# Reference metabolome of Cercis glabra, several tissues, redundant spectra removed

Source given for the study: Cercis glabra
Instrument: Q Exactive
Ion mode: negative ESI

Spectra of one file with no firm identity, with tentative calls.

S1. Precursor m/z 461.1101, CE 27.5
[59.0139:23] = C2H3O2- | [61.9884:5] | [71.0140:4] = C3H3O2- | [79.0190:7] = C5H3O- | [109.0295:5] = C6H5O2- | [121.0295:13] = C7H5O2- | [123.0453:88] = C7H7O2- | [165.0194:21] = C8H5O4-
[177.0195:6] = C9H5O4- | [193.0142:6] = C9H5O5- | [241.0512:5] = C14H9O4- | [257.0462:17] = C14H9O5- | [269.0456:31] = C15H9O5- (C7H12O6 lost) | [285.0409:64] = C15H9O6- (C7H12O5 lost) | [299.0930:34] = C17H15O5- (C5H6O6 lost) | [314.0440:100] = C16H10O7-•
[315.0517:89] = C16H11O7- (C6H10O4 lost) | [461.1106:63] = C22H21O11- precursor
Annotation: [M-H]- of C22H22O11; a weak lead is methyl-quercitrin, Cc1c(O)cc2oc(-c3ccc(O)c(O)c3)c(OC3OC(C)C(O)C(O)C3O)c(=O)c2c1O or something close to it. Class: Flavonoids.
Possible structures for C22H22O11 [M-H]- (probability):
methyl-quercitrin, Cc1c(O)cc2oc(-c3ccc(O)c(O)c3)c(OC3OC(C)C(O)C(O)C3O)c(=O)c2c1O 11%
Cc1c(O)cc(O)c2c(=O)c(OC3OC(C)C(O)C(O)C3O)c(-c3ccc(O)c(O)c3)oc12 (in silico) 5%
not listed 84%

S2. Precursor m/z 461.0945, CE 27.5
[59.0139:8] = C2H3O2- | [71.0138:5] = C3H3O2- | [96.9601:47] | [101.0244:5] = C4H5O3- | [108.0218:82] = C6H4O2-• | [109.0297:31] = C6H5O2- | [152.0117:83] = C7H4O4-• | [153.0195:26] = C7H5O4-
[315.0729:100] = C13H15O9- (C5H6O5 lost) | [461.0943:10] = C18H21O14- precursor
Annotation: Best ion formula, uncertain: C18H21O14-.

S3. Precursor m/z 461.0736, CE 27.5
[59.0139:19] = C2H3O2- | [65.0034:5] = C4HO- | [71.0138:6] = C3H3O2- | [107.0138:5] | [135.0088:12] | [151.0038:19] | [163.0036:5] | [164.0113:4]
[169.0295:7] | [171.0450:4] = C11H7O2- | [178.9987:15] | [197.0248:7] | [201.0195:6] | [213.0195:7] | [215.0349:6] = C12H7O4- | [217.0140:6]
[225.0198:5] | [241.0143:8] | [243.0297:10] = C13H7O5- | [259.0242:6] = C13H7O6- | [269.0094:100] | [287.0201:28] | [297.0044:94] | [299.0205:8]
[315.0148:22] | [461.0729:29] = C21H17O12- precursor
Annotation: Best ion formula, uncertain: C21H17O12-.

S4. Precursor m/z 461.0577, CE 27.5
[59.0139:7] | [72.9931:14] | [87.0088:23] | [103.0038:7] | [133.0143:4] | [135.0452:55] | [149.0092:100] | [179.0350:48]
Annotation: Ranked ion formulas (unconfirmed): C17H17O15- 0.87; C18H13N4O11- 0.10. If right, neutral C17H18O15, [M-H]-. Under C17H17O15-: peaks explained: 179.0350 C9H7O4-, 149.0092 C4H5O6-, 135.0452 C8H7O2-, 133.0143 C4H5O5-, 103.0038 C3H3O4-, 87.0088 C3H3O3-, 72.9931 C2HO3-, 59.0139 C2H3O2-. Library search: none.

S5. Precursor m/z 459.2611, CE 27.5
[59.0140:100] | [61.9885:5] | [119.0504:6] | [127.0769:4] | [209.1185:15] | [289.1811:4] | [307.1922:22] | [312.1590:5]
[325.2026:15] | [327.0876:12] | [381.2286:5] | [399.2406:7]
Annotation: Fragments with one fitting formula: 59.0140 C2H3O2-. Ranked ion formulas (unconfirmed): C23H39O9- 0.27; C24H35N4O5- 0.10. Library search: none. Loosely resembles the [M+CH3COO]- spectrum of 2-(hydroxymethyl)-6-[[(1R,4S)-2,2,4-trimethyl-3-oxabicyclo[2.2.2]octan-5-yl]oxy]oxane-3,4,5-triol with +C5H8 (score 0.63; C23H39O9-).

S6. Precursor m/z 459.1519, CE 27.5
[57.0346:11] = C3H5O- | [59.0138:50] = C2H3O2- | [89.0608:61] = C4H9O2- | [121.0296:77] = C7H5O2- | [161.0246:14] = C9H5O3- | [189.0198:4] | [237.0771:100] = C12H13O5- | [327.0879:4] = C18H15O6- (C2H12O6 lost)
Annotation: Best ion formula, uncertain: C20H27O12-.

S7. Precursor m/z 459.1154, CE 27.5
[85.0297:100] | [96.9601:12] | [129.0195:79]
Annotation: Fragments with one fitting formula: 129.0195 C5H5O4-, 85.0297 C4H5O2-. Ranked ion formulas (unconfirmed): C20H27O8S2- 0.29. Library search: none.

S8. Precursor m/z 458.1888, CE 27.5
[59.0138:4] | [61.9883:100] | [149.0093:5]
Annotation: No confident formula. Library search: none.

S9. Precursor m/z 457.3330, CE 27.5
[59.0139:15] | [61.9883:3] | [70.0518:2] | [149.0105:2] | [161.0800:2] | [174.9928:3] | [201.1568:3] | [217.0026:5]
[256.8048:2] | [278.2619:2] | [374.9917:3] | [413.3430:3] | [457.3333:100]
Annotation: Best ion formula, uncertain: C29H45O4-.

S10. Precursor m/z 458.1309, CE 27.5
[85.0295:100] = C4H5O2- | [96.9601:26] | [129.0194:81] = C5H5O4-
Annotation: Best ion formula, uncertain: C19H24NO12-.

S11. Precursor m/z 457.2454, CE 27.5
[59.0138:100] = C2H3O2- | [89.0246:6] = C3H5O3- | [209.0820:5] = C11H13O4-
Annotation: C23H37O9-; most likely C23H38O9 as [M-H]-. No structure assigned.

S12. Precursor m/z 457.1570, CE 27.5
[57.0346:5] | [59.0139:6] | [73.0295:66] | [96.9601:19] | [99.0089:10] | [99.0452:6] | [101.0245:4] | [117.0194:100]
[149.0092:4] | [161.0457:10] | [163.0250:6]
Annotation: Ranked ion formulas (unconfirmed): C17H29O14- 0.80. If right, neutral C16H28O12, [M+HCOO]-. Under C17H29O14-: fragments: 163.0250 C5H7O6-, 161.0457 C6H9O5-, 149.0092 C4H5O6-, 117.0194 C4H5O4-, 101.0245 C4H5O3-, 99.0452 C5H7O2-, 99.0089 C4H3O3-, 73.0295 C3H5O2-, 59.0139 C2H3O2-, 57.0346 C3H5O-. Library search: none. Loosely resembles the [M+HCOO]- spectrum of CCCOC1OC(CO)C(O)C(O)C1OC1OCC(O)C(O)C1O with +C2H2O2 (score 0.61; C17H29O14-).

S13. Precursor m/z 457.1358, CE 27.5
[59.0139:25] = C2H3O2- | [71.0141:12] = C3H3O2- | [85.0298:9] = C4H5O2- | [89.0247:9] = C3H5O3- | [93.0346:20] = C6H5O- | [96.9602:15] | [101.0244:10] = C4H5O3- | [113.0245:6] = C5H5O3-
[117.0350:6] = C8H5O- | [119.0503:54] = C8H7O- | [130.0425:8] | [132.0582:7] | [133.0298:7] = C8H5O2- | [133.0659:78] = C9H9O- | [135.0455:6] = C8H7O2- | [143.0504:18] = C10H7O-
[145.0301:10] = C9H5O2- | [145.0660:36] = C10H9O- | [147.0452:11] = C9H7O2- | [149.0607:12] = C9H9O2- | [158.0371:5] | [159.0453:9] = C10H7O2- | [161.0608:45] = C10H9O2- | [163.0403:10] = C9H7O3-
[163.0766:46] = C10H11O2- | [171.0451:7] = C11H7O2- | [173.0606:28] = C11H9O2- | [175.0397:6] = C10H7O3- | [189.0923:6] = C12H13O2- | [191.0716:100] = C11H11O3- | [205.0508:59] = C11H9O4- | [215.0716:7] = C13H11O3-
[233.0823:28] = C13H13O4- | [235.0616:23] = C12H11O5- | [397.1754:5]
Annotation: C20H25O12-; most likely C20H26O12 as [M-H]-. No structure assigned.

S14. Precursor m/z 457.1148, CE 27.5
[57.0346:6] = C3H5O- | [59.0139:9] = C2H3O2- | [71.0139:6] = C3H3O2- | [83.0140:8] = C4H3O2- | [88.9882:7] = C2HO4- | [95.0503:9] = C6H7O- | [97.0296:10] = C5H5O2- | [108.0219:52] = C6H4O2-•
[109.0296:46] = C6H5O2- | [116.9287:13] | [119.0503:5] = C8H7O- | [121.0297:6] = C7H5O2- | [123.0452:100] = C7H7O2- | [125.0244:31] = C6H5O3- | [133.0661:5] = C9H9O- | [135.0452:28] = C8H7O2-
[137.0247:15] = C7H5O3- | [139.0402:7] = C7H7O3- | [145.0298:6] = C9H5O2- | [149.0243:10] = C8H5O3- | [151.0401:16] = C8H7O3- | [152.0117:6] | [161.0614:9] = C10H9O2- | [163.0249:8] = C5H7O6-
[163.0400:6] = C9H7O3- | [167.0351:60] = C8H7O4- | [179.0353:30] = C9H7O4- | [187.0402:8] = C11H7O3- | [188.0479:7] | [203.0721:16] = C12H11O3- | [205.0510:12] = C11H9O4- | [221.0817:7] = C12H13O4-
[245.0822:23] = C14H13O4- | [289.0723:93] = C15H13O6- (C8H8O4 lost) | [341.0870:7] = C15H17O9- (C8H4O lost) | [397.1158:9]
Annotation: Best ion formula, uncertain: C23H21O10-.

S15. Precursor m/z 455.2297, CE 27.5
[59.0139:100] = C2H3O2- | [233.1550:97] = C15H21O2-
Annotation: Best ion formula, uncertain: C23H35O9-.

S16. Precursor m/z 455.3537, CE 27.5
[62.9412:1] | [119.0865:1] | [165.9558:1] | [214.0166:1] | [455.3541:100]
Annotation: Best ion formula, uncertain: C30H47O3-.
